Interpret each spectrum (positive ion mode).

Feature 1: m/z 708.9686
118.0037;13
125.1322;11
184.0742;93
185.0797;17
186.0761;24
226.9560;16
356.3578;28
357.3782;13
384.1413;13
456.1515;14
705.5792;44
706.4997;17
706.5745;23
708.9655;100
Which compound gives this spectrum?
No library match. Formula: undetermined. By mass alone: 125.1322 C9H17+. Retention 772 s.

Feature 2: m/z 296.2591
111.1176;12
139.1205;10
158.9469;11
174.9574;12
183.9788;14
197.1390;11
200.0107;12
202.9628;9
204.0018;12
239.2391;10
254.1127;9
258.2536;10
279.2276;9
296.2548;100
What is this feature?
Fragments: 239.2391 C16H31O+, 111.1176 C8H15+. Best ion formula, uncertain: C18H34NO2+. Retention 423 s.

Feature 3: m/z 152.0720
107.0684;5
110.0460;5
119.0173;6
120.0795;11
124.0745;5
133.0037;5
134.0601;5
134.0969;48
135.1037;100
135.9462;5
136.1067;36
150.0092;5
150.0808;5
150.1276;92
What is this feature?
Best ion formula, uncertain: C8H10NO2+. Another ion of the same compound would help confirm this. Some main peaks are unassigned, so the spectrum may be mixed. Retention 25 s.

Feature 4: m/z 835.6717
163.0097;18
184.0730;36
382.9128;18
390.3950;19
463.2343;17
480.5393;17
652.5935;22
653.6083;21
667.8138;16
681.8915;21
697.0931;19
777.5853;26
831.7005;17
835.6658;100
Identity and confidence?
Best ion formula, uncertain: C47H93N2NaO6P+. Another ion of the same compound would help confirm this. Retention 680 s.

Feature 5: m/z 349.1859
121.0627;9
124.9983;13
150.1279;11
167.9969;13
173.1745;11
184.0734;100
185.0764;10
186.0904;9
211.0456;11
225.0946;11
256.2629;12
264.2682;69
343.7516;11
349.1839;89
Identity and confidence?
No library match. Formula: undetermined. By mass alone: 173.1745 C8H21N4+, 150.1279 C10H16N+. Retention 768 s.

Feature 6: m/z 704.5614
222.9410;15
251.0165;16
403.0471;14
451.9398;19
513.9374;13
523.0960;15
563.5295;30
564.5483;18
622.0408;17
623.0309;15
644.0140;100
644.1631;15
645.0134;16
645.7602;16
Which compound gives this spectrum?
Best ion formula, uncertain: C39H79NO7P+. Some main peaks are unassigned, so the spectrum may be mixed. Retention 400 s.

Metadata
Species: Streptococcus gordonii
Acquired on: maXis
Preparation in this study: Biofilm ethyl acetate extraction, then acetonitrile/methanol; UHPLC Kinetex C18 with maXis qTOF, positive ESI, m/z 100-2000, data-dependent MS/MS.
Sample metadata: material: biofilm extract
Dataset: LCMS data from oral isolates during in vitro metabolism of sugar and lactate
